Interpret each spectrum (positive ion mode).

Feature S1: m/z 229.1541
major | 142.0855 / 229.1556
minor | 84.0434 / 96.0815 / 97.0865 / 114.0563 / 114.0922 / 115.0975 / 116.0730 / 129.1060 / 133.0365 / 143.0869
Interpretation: Tentatively Tmap, CC(C(=O)N1CCCC1C(=O)[O-])[N+](C)(C)C (C11H20N2O3, [M+H]+). A better scan would help confirm this. (p = 0.66). Elutes at 21 s.
Structure candidates for C11H20N2O3 [M+H]+, most likely first: Tmap, CC(C(=O)N1CCCC1C(=O)[O-])[N+](C)(C)C: 0.66; none of these: 0.34

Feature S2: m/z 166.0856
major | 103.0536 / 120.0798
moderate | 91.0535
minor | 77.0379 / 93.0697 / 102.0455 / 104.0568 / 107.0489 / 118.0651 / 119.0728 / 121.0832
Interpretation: Neutral losses: CH2O2 to 120.0798, C2H5NO2 to 91.0535. Fragment formulas: 120.0798 C8H10N+, 103.0536 C8H7+. Tentatively Phenylalanine, NC(Cc1ccccc1)C(=O)O (C9H11NO2, [M+H]+). (p = 0.68). Elutes at 28 s.
Structure candidates for C9H11NO2 [M+H]+, most likely first: Phenylalanine, NC(Cc1ccccc1)C(=O)O: 0.68; none of these: 0.32

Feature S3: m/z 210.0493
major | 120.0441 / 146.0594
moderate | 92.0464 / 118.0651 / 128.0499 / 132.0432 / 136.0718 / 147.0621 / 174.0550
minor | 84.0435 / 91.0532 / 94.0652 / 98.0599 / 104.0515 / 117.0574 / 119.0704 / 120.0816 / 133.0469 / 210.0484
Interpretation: Best ion formula, uncertain: C6H9N3NaO4+. This ion alone may not settle the call. Some main peaks are unassigned, so the spectrum may be mixed. Elutes at 29 s.

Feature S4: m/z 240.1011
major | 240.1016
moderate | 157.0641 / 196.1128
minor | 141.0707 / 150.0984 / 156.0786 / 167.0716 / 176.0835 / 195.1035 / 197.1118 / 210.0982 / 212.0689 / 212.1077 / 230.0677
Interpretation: Neutral losses: C2H4 to 212.0689. The ion is C15H14NO2+. A better scan would help confirm this. Elutes at 34 s.

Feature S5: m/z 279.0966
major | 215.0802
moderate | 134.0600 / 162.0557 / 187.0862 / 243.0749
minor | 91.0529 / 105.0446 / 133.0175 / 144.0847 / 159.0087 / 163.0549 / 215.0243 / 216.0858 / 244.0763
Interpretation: Neutral losses: 2 H2O to 243.0749, CH2O2 + H2O to 215.0802. Assigned ions: 243.0749 C13H11N2O3+, 215.0802 C12H11N2O2+, 187.0862 C11H11N2O+, 134.0600 C8H8NO+. Likely formula C13H14N2O5 ([M+H]+, ion C13H15N2O5+). (p = 0.84). Elutes at 134 s.

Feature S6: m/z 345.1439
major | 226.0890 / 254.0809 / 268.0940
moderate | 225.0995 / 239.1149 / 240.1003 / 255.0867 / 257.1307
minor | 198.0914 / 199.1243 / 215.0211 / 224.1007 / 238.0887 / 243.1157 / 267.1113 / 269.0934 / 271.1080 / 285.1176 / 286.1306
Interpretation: Neutral losses: C3H9NO2 to 254.0809. Assigned ions: 268.0940 C16H14NO3+, 254.0809 C15H12NO3+, 240.1003 C15H14NO2+, 225.0995 C14H13N2O+. Likely formula C18H20N2O5 ([M+H]+, ion C18H21N2O5+). (p = 0.87). Elutes at 168 s.

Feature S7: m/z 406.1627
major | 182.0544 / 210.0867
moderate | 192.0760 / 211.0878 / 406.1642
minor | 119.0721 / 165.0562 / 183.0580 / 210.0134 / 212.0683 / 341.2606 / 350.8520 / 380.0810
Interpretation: Fragment formulas: 192.0760 C9H10N3O2+, 182.0544 C7H8N3O3+. Best ion formula, uncertain: C19H25ClN5O3+. (p = 0.57). Elutes at 187 s.

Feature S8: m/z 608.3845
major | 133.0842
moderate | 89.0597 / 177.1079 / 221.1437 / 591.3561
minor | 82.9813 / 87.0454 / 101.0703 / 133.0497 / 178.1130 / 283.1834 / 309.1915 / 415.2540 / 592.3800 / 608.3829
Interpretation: Neutral losses: NH3 to 591.3561. Peaks explained: 591.3561 C26H55O14+, 133.0842 C6H13O3+. Likely HO-PEG13-OH, OCCOCCOCCOCCOCCOCCOCCOCCOCCOCCOCCOCCOCCO (C26H54O14, [M+NH4]+). Likely class: Organooxygen compounds. (p = 0.71). Elutes at 202 s.
Structure candidates for C26H54O14 [M+NH4]+, most likely first: HO-PEG13-OH, OCCOCCOCCOCCOCCOCCOCCOCCOCCOCCOCCOCCOCCO: 0.71; none of these: 0.29

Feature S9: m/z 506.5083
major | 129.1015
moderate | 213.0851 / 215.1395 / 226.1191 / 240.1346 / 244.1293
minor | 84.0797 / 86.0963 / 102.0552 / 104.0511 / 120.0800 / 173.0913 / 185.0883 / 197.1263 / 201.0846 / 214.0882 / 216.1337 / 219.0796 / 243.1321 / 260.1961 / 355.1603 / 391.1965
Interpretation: Small ions: 120.0800 C8H10N+, 102.0552 C4H8NO2+, 86.0963 C5H12N+, 84.0797 C5H10N+. Elutes at 204 s.

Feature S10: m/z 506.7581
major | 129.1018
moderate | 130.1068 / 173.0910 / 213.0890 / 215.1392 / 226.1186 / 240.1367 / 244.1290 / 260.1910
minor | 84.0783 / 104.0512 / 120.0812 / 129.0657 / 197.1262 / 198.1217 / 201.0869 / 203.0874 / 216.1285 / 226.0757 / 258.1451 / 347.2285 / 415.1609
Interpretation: Small ions: 120.0812 C8H10N+. Elutes at 205 s.

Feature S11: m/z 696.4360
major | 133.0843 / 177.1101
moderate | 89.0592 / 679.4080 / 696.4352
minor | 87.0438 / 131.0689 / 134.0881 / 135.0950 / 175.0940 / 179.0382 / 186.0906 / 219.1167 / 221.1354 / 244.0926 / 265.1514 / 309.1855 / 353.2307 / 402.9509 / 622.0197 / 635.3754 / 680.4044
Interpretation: Neutral losses: NH3 to 679.4080. Fragment formulas: 177.1101 C8H17O4+, 133.0843 C6H13O3+. Likely HO-PEG15-OH, OCCOCCOCCOCCOCCOCCOCCOCCOCCOCCOCCOCCOCCOCCOCCO (C30H62O16, [M+NH4]+). (p = 0.73). Elutes at 212 s.
Structure candidates for C30H62O16 [M+NH4]+, most likely first: HO-PEG15-OH, OCCOCCOCCOCCOCCOCCOCCOCCOCCOCCOCCOCCOCCOCCOCCO: 0.73; none of these: 0.27

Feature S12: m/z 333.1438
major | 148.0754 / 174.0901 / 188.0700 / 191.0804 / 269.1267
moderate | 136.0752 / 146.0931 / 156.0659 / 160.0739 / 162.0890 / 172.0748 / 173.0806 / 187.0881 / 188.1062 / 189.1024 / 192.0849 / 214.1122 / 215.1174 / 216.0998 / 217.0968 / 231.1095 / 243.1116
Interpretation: Neutral losses: CH2O2 + H2O to 269.1267. Fragment formulas: 269.1267 C16H17N2O2+, 191.0804 C10H11N2O2+, 188.0700 C11H10NO2+, 174.0901 C11H12NO+, 173.0806 C8H13O4+, 148.0754 C9H10NO+. Best ion formula, uncertain: C17H21N2O5+. (p = 0.52). Elutes at 223 s.

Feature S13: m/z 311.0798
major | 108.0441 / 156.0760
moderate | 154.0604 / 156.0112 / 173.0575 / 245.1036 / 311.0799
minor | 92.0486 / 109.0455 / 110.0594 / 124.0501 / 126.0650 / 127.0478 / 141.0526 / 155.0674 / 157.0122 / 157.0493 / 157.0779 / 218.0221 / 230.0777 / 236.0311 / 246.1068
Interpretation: Main product ions: 156.0760 C6H10N3O2+, 156.0112 C6H6NO2S+, 108.0441 C6H6NO+. Likely Sulfadimethoxine, COc1cc(NS(=O)(=O)c2ccc(N)cc2)nc(OC)n1 (C12H14N4O4S, [M+H]+). (p = 0.78). Elutes at 228 s.
Structure candidates for C12H14N4O4S [M+H]+, most likely first: Sulfadimethoxine, COc1cc(NS(=O)(=O)c2ccc(N)cc2)nc(OC)n1: 0.78; sulphamoprine, COc1cc(OC)nc(NS(=O)(=O)c2ccc(N)cc2)n1: 0.09; Sulfadoxine, COc1ncnc(NS(=O)(=O)c2ccc(N)cc2)c1OC: 0.05; none of these: 0.08

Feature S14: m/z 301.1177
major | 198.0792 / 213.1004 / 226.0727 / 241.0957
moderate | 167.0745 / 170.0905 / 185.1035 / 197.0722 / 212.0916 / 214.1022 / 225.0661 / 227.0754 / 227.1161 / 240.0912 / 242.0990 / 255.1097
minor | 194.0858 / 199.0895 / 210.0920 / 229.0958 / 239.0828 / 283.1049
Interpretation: Neutral losses: C2H4O2 to 241.0957, C2H2O3 to 227.1161. Peaks explained: 241.0957 C14H13N2O2+, 213.1004 C13H13N2O+, 212.0916 C10H14NO4+. Likely formula C16H16N2O4 ([M+H]+, ion C16H17N2O4+). (p = 0.76). Elutes at 230 s.

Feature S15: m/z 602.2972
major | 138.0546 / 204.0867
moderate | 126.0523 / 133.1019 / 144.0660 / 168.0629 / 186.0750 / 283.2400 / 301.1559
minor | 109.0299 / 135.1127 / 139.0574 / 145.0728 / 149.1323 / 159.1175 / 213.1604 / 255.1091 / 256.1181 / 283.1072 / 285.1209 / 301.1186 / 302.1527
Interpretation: Fragment formulas: 204.0867 C8H14NO5+, 138.0546 C7H8NO2+. Best ion formula, uncertain: C29H48NO10S+. (p = 0.61). Elutes at 238 s.

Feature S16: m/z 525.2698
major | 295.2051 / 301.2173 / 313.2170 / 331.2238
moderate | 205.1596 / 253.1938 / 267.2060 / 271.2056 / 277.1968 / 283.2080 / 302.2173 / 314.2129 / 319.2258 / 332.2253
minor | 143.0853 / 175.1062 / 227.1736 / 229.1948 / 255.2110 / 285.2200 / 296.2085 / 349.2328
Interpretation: Likely formula C27H40O10 ([M+H]+, ion C27H41O10+). A better scan would help confirm this. (p = 0.76). Elutes at 242 s.
Structure candidates, most likely first: CC12CC(=O)C3C(CCC4CC(OC5OC(C(=O)O)C(O)C(O)C5O)CCC43C)C1CCC2C(=O)CO as [M+H]+: 0.12; Cortolone-3-glucuronide, CC12CC(OC3OC(C(=O)O)C(O)C(O)C3O)CCC1CCC1C2C(=O)CC2(C)C1CCC2(O)C(O)CO as [M+H-H2O]+: 0.08; CC12CC(=O)C3C(CCC4CC(O)CCC43C)C1CCC2C(=O)COC1OC(C(=O)O)C(O)C(O)C1O as [M+H]+: 0.07; none of these: 0.73

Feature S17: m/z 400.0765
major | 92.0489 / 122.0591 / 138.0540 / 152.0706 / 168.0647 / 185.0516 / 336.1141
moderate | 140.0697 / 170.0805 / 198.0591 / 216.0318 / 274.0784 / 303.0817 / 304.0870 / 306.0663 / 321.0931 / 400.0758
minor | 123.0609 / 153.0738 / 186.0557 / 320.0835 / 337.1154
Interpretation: Likely COc1ccnc(CS(=O)(=O)c2nc3ccc(OC(F)F)cc3[nH]2)c1OC (C16H15F2N3O5S, [M+H]+). Likely class: Benzimidazoles. (p = 0.80). Elutes at 248 s.
Structure candidates for C16H15F2N3O5S [M+H]+, most likely first: COc1ccnc(CS(=O)(=O)c2nc3ccc(OC(F)F)cc3[nH]2)c1OC: 0.80; none of these: 0.20

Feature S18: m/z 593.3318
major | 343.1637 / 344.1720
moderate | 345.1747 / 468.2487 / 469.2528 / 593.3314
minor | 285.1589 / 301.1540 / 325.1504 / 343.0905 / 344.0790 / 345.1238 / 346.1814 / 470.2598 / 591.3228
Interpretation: Peaks explained: 469.2528 C28H37O6+, 343.1637 C19H23N2O4+. Likely formula C33H44N4O6 ([M+H]+, ion C33H45N4O6+). Likely class: Tetrapyrroles and derivatives. (p = 0.73). Elutes at 248 s.
Structure candidates for C33H44N4O6 [M+H]+, most likely first: CCC1=C(C)C(Cc2[nH]c(C=C3N=C(CC4NC(=O)C(C)C4CC)C(C)=C3CCC(=O)O)c(CCC(=O)O)c2C)NC1=O (in silico): 0.16; none of these: 0.84

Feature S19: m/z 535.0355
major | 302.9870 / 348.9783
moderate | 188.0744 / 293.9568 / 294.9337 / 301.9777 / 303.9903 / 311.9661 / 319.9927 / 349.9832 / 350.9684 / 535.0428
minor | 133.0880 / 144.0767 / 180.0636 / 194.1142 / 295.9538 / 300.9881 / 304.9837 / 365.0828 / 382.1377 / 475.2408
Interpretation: Candidate ion formulas, none certain: C14H21N2O16P2+ (score 0.26, explains 94%). Elutes at 256 s.

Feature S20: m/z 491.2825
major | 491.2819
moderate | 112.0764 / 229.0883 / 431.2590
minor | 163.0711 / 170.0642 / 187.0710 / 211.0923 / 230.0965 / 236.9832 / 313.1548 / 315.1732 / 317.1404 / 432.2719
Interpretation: Neutral losses: C2H4O2 to 431.2590. Small ions: 112.0764 C6H10NO+. Elutes at 264 s.

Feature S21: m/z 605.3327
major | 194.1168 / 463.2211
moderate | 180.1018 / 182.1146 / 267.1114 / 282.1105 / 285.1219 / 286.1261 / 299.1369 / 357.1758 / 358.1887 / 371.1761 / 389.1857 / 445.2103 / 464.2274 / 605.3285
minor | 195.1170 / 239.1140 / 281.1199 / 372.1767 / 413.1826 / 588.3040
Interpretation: Likely formula C34H44N4O6 ([M+H]+, ion C34H45N4O6+). A better scan would help confirm this. (p = 0.74). Elutes at 265 s.

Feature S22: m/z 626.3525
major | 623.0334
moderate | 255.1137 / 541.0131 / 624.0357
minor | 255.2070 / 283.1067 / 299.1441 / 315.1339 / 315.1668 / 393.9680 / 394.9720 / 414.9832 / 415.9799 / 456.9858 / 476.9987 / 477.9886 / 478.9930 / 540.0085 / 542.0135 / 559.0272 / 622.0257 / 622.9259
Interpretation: Best ion formula, uncertain: C32H52NO11+. A better scan would help confirm this. Some main peaks are unassigned, so the spectrum may be mixed. Elutes at 268 s.

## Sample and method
Organism: Homo sapiens
Mass spectrometer: maXis
Sample: material: plasma
Study: S aureus infection biomarkers
